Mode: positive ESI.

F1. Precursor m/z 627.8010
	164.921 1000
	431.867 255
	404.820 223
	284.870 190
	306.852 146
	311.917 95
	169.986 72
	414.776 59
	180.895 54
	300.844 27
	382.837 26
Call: Reads as inorganic or metal-containing ion. It comes off at 20 s.

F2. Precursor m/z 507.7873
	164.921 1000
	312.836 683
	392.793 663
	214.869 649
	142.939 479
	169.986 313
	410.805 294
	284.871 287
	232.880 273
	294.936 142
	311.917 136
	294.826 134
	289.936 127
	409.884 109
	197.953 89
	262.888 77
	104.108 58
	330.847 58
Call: Reads as inorganic or metal-containing ion. It comes off at 23 s.

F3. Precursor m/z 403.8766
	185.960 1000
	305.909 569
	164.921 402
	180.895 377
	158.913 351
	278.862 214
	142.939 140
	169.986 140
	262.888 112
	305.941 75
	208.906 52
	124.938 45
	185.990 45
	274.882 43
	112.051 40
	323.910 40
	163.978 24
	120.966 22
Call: Reads as inorganic or metal-containing ion. It comes off at 22 s.

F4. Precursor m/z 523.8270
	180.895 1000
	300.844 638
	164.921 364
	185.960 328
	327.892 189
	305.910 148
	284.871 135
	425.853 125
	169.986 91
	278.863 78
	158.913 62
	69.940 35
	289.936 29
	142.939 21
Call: Reads as inorganic or metal-containing ion. It comes off at 19 s.

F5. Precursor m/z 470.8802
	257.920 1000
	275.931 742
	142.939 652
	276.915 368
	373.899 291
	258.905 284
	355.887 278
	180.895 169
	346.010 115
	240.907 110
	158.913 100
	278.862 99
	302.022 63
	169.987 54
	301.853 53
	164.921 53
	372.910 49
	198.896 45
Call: Reads as inorganic or metal-containing ion. It comes off at 22 s.

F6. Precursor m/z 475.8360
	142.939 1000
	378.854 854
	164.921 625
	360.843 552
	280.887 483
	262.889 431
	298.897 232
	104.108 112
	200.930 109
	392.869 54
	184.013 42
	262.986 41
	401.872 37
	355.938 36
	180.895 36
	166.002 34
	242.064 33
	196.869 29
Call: Reads as inorganic or metal-containing ion. It comes off at 19 s.

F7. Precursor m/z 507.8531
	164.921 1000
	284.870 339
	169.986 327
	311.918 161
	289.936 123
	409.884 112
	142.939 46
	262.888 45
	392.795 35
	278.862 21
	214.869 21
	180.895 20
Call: Reads as inorganic or metal-containing ion. It comes off at 18 s.

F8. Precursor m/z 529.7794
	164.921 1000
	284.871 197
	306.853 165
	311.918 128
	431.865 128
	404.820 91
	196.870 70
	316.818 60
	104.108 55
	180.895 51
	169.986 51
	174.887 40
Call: Reads as inorganic or metal-containing ion. It comes off at 20 s.

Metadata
Organism: Mus musculus
Mass spectrometer: Q Exactive Plus
Treatment: uninfected control
Extract: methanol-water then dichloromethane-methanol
Material: lung tissue
Method: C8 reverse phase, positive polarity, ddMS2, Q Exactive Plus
Latitude and longitude as deposited: 35.19 N, 97.44 W
Health: healthy
Study: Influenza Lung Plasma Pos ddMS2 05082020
